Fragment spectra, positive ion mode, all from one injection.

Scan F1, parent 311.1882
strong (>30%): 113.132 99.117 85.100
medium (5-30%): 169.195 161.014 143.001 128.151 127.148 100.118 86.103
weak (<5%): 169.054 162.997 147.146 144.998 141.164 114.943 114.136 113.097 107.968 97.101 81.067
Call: [M+H]+ of C14H30O5S; a weak lead is C12-ae1s (tentative), CCCCCCCCCCCCOCCOS(=O)(=O)O or something close to it. Class: Organic sulfuric acids and derivatives. This ion alone may not settle the call. Estimated probability 0.59. Eluted at 5.6 min.

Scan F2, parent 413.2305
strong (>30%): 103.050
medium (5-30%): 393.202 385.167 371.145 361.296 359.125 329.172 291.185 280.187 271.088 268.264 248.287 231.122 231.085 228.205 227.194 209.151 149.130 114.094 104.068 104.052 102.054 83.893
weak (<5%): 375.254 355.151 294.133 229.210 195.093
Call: Low-mass fragments fit 102.054 C4H8NO2+. Eluted at 5.7 min.

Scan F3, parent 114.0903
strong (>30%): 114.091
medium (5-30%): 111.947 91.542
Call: The ion is C6H12NO+. A better scan would help confirm this. Eluted at 5.6 min.

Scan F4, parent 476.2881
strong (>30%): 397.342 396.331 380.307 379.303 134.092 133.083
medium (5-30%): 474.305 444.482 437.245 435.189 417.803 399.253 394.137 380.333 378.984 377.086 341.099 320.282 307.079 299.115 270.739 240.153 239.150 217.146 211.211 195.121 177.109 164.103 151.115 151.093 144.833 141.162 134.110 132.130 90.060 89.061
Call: Tentative composition C23H42NO9+. This spectrum alone may not be enough to confirm it. Some main peaks are unassigned, so the spectrum may be mixed. Eluted at 5.6 min.

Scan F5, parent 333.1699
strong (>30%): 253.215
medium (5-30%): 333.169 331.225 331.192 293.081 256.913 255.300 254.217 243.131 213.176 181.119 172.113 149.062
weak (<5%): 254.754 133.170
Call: Assigned ions: 253.215 C14H30NaO2+, 149.062 C6H13O2S+. [M+Na]+ of C14H30O5S; a weak lead is C12-ae1s (tentative), CCCCCCCCCCCCOCCOS(=O)(=O)O or something close to it. Class: Organic sulfuric acids and derivatives. Estimated probability 0.59. Eluted at 5.6 min.
Chance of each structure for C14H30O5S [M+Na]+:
- 59% C12-ae1s (tentative), CCCCCCCCCCCCOCCOS(=O)(=O)O
- 3% 2-hydroxytetradecyl hydrogen sulfate, CCCCCCCCCCCCC(O)COS(=O)(=O)O
- 38% something else

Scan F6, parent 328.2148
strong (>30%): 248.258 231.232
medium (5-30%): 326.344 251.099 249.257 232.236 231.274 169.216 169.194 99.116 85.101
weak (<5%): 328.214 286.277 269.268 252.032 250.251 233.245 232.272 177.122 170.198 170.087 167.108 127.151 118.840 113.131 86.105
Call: [M+NH4]+ of C14H30O5S; a weak lead is C12-ae1s (tentative), CCCCCCCCCCCCOCCOS(=O)(=O)O or something close to it. Class: Organic sulfuric acids and derivatives. This ion alone may not settle the call. Estimated probability 0.59. Eluted at 5.6 min.

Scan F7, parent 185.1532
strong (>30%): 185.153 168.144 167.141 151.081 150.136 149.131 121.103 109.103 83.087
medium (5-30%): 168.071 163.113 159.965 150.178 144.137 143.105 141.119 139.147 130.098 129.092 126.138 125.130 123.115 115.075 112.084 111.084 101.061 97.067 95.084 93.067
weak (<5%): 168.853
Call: The ion is C11H21O2+. A better scan would help confirm this. Some main peaks are unassigned, so the spectrum may be mixed. Eluted at 5.7 min.

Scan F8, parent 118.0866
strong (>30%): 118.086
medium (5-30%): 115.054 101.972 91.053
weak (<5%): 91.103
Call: Tentative composition C5H12NO2+. Eluted at 5.6 min.

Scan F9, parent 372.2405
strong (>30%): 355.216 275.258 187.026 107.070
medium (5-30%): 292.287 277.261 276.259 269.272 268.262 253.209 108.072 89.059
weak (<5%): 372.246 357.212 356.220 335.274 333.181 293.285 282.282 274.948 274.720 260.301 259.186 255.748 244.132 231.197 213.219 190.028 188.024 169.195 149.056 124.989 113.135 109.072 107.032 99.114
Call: Fragment formulas: 275.258 C16H35O3+, 107.070 C4H11O3+. [M+NH4]+ of C16H34O6S; a weak lead is 2-(2-dodecoxyethoxy)ethyl hydrogen sulfate, CCCCCCCCCCCCOCCOCCOS(=O)(=O)O or something close to it. Class: Organic sulfuric acids and derivatives. Estimated probability 0.61. Eluted at 5.8 min.
Chance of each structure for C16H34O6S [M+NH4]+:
- 61% 2-(2-dodecoxyethoxy)ethyl hydrogen sulfate, CCCCCCCCCCCCOCCOCCOS(=O)(=O)O
- 39% something else

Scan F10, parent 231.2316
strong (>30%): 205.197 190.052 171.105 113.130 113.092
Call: Tentative composition C14H31O2+. This ion alone may not settle the call. Some main peaks are unassigned, so the spectrum may be mixed. Eluted at 5.7 min.

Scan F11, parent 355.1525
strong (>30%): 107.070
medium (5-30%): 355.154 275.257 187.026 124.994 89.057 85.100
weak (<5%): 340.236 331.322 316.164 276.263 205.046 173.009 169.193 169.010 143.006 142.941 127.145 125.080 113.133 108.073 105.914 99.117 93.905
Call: Low-mass fragments fit 107.070 C4H11O3+, 85.100 C6H13+. Eluted at 5.8 min.

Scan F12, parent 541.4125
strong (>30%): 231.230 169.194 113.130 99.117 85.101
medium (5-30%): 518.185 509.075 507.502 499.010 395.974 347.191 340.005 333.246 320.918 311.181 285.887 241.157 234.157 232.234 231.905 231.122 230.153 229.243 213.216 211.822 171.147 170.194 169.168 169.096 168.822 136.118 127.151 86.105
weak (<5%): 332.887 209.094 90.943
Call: Low-mass fragments fit 169.194 C12H25+, 99.117 C7H15+, 85.101 C6H13+. Eluted at 5.6 min.

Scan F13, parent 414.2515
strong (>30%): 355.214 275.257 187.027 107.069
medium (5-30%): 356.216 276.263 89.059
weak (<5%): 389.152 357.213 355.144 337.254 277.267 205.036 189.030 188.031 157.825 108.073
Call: Peaks explained: 355.214 C16H35O6S+, 275.257 C16H35O3+, 187.027 C4H11O6S+, 107.069 C4H11O3+, 89.059 C4H9O2+. Ion C18H40NO7S+, likely [M+NH4]+ of C18H36O7S; structure open. Estimated probability 0.86. Eluted at 5.8 min.
Chance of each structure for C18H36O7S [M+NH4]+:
- 16% CCCCCCCCCCCCOCCOCCOS(=O)(=O)OC(C)=O (in silico)
- 84% something else

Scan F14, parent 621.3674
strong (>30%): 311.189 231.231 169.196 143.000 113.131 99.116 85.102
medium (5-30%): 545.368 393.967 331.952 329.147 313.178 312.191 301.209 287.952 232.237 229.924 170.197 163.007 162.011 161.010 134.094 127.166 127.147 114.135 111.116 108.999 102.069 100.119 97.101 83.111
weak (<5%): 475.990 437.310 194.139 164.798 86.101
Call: Assigned ions: 169.196 C12H25+, 143.000 C2H7O5S+, 85.102 C6H13+. Tentative composition C28H61O10S2+. Class: Organic sulfuric acids and derivatives. Estimated probability 0.77. Eluted at 5.6 min.
Chance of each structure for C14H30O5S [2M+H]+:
- 11% C12-ae1s (tentative), CCCCCCCCCCCCOCCOS(=O)(=O)O
- 89% something else

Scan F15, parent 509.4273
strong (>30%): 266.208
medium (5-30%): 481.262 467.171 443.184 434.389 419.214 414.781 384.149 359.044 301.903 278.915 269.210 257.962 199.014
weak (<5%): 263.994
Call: Tentative composition C28H58N2NaO4+. This ion alone may not settle the call. Some main peaks are unassigned, so the spectrum may be mixed. Eluted at 5.5 min.

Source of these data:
Organism listed for the study: Homo sapiens
Instrument: maXis
Material: personal beauty product
Method: UPLC-Q-TOF maXis positive mode
Project: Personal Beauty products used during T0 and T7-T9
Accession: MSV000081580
